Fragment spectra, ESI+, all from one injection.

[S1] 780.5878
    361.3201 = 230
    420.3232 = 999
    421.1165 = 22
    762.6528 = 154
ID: Tentative composition C45H83NO7P+. RT = 22.9 min

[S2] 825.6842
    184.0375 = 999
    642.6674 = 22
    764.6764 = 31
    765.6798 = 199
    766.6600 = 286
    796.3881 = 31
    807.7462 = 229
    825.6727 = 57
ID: Likely the lipid SM 43:3;O2 (C48H93N2O6P, [M+H]+). This scan alone may not settle the call. RT = 22.6 min

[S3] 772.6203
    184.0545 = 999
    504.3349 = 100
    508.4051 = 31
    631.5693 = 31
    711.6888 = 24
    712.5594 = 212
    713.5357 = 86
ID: Composition C44H87NO7P+; not identified further. This scan alone may not settle the call. Much of the strong signal is not assigned to this ion. RT = 22.6 min

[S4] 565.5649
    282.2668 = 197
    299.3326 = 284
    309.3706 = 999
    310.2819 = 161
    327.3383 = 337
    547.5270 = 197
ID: Composition C36H73N2O2+; not identified further. This scan alone may not settle the call. Much of the strong signal is not assigned to this ion. RT = 22.7 min

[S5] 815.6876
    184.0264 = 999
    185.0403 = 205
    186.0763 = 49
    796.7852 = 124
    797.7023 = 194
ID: Tentative composition C47H94N2O6P+. What was isolated is the M+2 isotope of that ion. RT = 23.1 min

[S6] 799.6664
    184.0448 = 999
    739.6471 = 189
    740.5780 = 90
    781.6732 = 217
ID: Precursor loses C2H4O2 to 739.6471. Composition C46H92N2O6P+; not identified further. This scan alone may not settle the call. RT = 22.9 min

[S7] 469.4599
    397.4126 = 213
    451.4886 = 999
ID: Composition C30H61O3+; not identified further. This scan alone may not settle the call. Much of the strong signal is not assigned to this ion. RT = 23.0 min

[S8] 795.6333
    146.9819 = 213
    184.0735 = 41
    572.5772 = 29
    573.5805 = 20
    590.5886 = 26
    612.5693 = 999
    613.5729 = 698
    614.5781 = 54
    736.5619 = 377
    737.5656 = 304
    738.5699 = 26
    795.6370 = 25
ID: Precursor loses C3H9N to 736.5619. Fragment formulas: 736.5619 C41H80NNaO6P+, 146.9819 C2H5NaO4P+. Likely formula C44H89N2O6P ([M+Na]+, ion C44H89N2NaO6P+). Class: Sphingolipids. RT = 22.5 min

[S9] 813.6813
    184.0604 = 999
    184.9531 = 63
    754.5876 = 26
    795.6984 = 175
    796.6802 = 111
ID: Tentative composition C47H94N2O6P+. This scan alone may not settle the call. RT = 22.9 min

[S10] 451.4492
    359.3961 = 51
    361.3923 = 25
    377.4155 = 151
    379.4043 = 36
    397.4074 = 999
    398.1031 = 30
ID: Tentative composition C30H59O2+. Another ion of the same compound would help confirm this. RT = 22.9 min

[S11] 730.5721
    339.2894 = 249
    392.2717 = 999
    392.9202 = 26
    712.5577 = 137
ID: Tentative composition C41H81NO7P+. Class: Glycerophospholipids. RT = 22.8 min

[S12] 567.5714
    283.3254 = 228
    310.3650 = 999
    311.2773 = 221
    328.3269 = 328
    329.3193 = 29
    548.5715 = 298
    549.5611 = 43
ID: Tentative composition C36H73N2O2+. What was isolated is the M+2 isotope of that ion. RT = 22.7 min

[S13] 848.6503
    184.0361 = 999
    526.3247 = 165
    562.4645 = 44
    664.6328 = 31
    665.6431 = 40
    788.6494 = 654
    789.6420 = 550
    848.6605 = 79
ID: Tentative composition C50H91NO7P+. This scan alone may not settle the call. RT = 22.6 min

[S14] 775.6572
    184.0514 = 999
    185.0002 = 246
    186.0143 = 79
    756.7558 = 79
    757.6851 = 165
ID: Tentative composition C44H90N2O6P+. What was isolated is the M+2 isotope of that ion. RT = 22.5 min

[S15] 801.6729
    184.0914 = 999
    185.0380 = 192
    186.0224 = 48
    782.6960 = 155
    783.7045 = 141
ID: Tentative composition C46H92N2O6P+. What was isolated is the M+2 isotope of that ion. RT = 22.7 min

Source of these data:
Species: Homo sapiens
Extract: modified Folch chloroform/methanol
Material: plasma
Method: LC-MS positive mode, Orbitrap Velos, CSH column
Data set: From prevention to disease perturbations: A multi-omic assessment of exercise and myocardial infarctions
